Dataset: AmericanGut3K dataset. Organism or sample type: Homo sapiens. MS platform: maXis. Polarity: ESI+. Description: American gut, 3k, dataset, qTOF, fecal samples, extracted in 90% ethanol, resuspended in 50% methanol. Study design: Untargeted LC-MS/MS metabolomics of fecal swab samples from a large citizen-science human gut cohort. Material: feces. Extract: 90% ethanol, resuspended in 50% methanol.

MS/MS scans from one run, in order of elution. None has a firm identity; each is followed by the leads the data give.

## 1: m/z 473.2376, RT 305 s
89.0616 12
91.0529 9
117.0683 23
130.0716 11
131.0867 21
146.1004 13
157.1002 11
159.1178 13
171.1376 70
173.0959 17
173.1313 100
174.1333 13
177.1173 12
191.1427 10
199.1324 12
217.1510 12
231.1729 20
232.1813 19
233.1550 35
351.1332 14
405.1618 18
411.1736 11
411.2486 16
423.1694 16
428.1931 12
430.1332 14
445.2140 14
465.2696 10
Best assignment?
Best ion formula, uncertain: C23H37O10+.

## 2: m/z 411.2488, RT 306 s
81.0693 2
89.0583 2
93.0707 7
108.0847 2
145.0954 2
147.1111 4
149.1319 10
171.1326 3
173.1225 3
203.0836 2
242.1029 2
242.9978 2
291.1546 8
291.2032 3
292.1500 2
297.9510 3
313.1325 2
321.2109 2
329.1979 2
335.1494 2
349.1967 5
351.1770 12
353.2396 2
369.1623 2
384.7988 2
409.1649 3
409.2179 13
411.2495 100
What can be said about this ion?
Best ion formula, uncertain: C24H36NaO4+. A better scan would help confirm this.

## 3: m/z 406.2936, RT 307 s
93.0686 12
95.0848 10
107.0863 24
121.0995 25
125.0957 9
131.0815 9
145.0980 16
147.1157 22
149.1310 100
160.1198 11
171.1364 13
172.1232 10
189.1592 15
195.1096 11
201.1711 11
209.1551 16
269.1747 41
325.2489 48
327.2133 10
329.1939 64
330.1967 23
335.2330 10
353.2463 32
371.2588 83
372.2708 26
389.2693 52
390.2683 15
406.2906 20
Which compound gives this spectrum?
Composition C24H40NO4+; not identified further. A better scan would help confirm this.

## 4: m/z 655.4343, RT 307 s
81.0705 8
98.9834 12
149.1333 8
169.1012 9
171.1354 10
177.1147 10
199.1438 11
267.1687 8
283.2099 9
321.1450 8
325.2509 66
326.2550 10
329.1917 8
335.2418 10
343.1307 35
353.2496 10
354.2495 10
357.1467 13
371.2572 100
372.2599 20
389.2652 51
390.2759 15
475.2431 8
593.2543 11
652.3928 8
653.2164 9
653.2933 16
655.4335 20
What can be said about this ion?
Low-mass fragments fit 169.1012 C13H13+, 81.0705 C6H9+. No formula scored well. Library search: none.

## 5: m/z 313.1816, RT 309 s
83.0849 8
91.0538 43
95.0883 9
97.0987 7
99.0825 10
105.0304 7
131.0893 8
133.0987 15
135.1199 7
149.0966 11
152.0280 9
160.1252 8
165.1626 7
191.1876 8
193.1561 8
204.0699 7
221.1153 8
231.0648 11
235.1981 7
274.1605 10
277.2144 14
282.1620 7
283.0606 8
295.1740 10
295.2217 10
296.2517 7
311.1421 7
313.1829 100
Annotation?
Best ion formula, uncertain: C17H29O3S+. A better scan would help confirm this.

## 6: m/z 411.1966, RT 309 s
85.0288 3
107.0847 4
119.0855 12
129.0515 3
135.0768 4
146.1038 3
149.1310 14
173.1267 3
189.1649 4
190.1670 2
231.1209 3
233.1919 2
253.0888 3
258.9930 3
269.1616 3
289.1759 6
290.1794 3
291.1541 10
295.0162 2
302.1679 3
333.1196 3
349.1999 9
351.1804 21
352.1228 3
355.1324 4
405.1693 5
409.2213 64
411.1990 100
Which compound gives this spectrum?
Ion C19H32NaO8+, likely [M+Na]+ of C19H32O8; structure open.

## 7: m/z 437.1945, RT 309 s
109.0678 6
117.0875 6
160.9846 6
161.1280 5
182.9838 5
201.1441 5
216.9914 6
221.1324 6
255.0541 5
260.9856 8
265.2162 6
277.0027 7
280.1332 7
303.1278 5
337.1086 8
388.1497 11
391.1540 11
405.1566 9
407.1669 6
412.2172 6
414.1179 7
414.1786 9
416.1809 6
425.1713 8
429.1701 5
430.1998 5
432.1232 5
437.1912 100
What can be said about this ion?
Best ion formula, uncertain: C24H30NaO6+. A better scan would help confirm this.

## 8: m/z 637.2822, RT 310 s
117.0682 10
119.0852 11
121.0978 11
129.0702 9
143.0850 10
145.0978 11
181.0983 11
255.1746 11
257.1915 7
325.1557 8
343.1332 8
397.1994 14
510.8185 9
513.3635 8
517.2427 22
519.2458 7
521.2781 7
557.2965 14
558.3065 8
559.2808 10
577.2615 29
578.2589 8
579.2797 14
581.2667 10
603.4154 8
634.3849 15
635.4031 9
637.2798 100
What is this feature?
Best ion formula, uncertain: C30H46NaO13+.
Peak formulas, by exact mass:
119.0852: C9H11+
129.0702: C10H9+
143.0850: C11H11+
255.1746: C18H23O+
343.1332: C23H19O3+
397.1994: C22H30NaO5+
557.2965: C28H45O11+ loss of C2HNaO2
577.2615: C28H42NaO11+ loss of C2H4O2
637.2798: C30H46NaO13+ precursor

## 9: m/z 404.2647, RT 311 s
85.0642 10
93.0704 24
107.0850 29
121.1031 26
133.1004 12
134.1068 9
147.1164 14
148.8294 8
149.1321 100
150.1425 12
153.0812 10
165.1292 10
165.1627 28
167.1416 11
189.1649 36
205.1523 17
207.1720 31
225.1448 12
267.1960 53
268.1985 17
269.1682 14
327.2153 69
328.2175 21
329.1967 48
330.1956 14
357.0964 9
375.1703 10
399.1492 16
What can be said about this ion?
Best ion formula, uncertain: C20H38NO7+.
Peak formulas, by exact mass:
85.0642: C5H9O+
93.0704: C7H9+
107.0850: C8H11+
133.1004: C10H13+
147.1164: C11H15+
149.1321: C11H17+
165.1627: C12H21+
167.1416: C11H19O+
267.1960: C16H27O3+
327.2153: C18H31O5+ loss of C2H7NO2
329.1967: C17H29O6+ loss of C3H9NO

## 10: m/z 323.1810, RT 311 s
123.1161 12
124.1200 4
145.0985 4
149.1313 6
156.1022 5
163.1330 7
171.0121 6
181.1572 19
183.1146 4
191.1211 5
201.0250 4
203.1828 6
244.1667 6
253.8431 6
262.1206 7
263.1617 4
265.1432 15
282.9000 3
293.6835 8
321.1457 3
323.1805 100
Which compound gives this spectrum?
Best ion formula, uncertain: C16H28NaO5+. A better scan would help confirm this.

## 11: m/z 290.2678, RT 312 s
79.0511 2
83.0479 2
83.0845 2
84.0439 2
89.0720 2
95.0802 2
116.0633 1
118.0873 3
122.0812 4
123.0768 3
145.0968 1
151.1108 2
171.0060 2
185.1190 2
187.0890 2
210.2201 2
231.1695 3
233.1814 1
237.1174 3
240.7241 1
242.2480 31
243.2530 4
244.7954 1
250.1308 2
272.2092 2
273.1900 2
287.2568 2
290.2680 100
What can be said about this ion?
Composition C16H36NO3+; not identified further. A better scan would help confirm this.
Ranked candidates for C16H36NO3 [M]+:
dodecyl-hydroxy-bis(2-hydroxyethyl)azanium, CCCCCCCCCCCC[N+](O)(CCO)CCO (30%)
not listed (70%)
Peak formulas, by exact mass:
83.0479: C5H7O+
83.0845: C6H11+
84.0439: C4H6NO+
122.0812: C4H12NO3+
151.1108: C10H15O+
210.2201: C14H28N+ loss of C2H8O3
242.2480: C15H32NO+ loss of CH4O2
290.2680: C16H36NO3+ precursor

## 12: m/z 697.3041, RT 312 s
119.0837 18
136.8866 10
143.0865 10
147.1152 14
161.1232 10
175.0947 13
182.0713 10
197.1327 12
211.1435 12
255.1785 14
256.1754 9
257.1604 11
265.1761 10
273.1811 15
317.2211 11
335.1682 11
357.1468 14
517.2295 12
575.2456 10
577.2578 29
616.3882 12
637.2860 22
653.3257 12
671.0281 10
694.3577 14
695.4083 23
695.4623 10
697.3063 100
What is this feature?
Best ion formula, uncertain: C32H50NaO15+. A better scan would help confirm this.

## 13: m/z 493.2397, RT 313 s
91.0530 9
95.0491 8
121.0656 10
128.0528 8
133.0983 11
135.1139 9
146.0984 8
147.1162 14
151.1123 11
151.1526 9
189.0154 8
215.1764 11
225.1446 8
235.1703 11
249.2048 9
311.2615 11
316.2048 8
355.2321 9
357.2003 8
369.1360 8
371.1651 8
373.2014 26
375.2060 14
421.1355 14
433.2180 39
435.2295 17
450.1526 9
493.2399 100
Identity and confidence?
Best ion formula, uncertain: C24H38NaO9+. A better scan would help confirm this.

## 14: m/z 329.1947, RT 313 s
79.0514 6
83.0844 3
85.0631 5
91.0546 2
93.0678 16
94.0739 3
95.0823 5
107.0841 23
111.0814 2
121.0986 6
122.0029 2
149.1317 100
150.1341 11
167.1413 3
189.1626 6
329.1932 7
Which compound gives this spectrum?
Ion C17H29O6+, likely [M+H]+ of C17H28O6; structure open. A better scan would help confirm this.
Peak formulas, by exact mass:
149.1317: C11H17+
189.1626: C14H21+
329.1932: C17H29O6+ precursor

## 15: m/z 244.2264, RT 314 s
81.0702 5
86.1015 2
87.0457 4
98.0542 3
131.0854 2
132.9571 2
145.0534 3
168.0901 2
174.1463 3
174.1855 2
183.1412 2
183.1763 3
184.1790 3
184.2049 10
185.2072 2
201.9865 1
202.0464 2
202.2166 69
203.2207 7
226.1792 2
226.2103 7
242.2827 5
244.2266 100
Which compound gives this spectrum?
Composition C14H30NO2+; not identified further. A better scan would help confirm this.
Peak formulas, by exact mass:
81.0702: C6H9+
184.2049: C12H26N+ loss of C2H4O2
202.2166: C12H28NO+ loss of C2H2O
244.2266: C14H30NO2+ precursor

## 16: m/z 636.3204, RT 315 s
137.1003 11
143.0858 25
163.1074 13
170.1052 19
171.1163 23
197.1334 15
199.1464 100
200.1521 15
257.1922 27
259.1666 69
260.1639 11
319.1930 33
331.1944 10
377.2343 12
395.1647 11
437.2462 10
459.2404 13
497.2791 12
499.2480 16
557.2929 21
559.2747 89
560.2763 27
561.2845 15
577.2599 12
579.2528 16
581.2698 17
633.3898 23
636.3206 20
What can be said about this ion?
Neutral losses: C2H5NO2 to 561.2845. Low-mass fragments fit 171.1163 C13H15+, 143.0858 C11H11+. No formula scored well. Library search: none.

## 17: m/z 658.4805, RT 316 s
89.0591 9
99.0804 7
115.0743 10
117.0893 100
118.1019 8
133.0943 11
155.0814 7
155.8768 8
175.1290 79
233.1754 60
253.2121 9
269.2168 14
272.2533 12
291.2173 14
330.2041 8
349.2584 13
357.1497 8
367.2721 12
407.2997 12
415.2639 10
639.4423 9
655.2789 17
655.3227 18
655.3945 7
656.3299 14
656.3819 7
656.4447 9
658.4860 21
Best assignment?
Low-mass fragments fit 89.0591 C4H9O2+. No formula scored well. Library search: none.

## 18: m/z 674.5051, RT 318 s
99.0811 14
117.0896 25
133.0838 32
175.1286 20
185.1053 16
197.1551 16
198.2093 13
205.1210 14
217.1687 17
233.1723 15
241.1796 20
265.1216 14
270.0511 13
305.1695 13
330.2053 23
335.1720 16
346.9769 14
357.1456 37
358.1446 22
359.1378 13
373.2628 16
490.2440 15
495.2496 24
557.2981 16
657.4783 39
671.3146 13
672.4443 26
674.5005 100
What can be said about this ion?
Composition C33H72NO12+; not identified further. A better scan would help confirm this.

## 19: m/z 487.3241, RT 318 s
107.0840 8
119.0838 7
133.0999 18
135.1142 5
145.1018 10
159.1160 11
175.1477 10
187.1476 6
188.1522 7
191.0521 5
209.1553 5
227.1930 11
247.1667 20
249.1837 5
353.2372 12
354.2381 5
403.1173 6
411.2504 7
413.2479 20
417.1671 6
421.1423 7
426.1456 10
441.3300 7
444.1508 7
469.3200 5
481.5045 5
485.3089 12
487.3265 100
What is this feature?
Low-mass fragments fit 159.1160 C12H15+, 145.1018 C11H13+. No formula scored well. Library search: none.
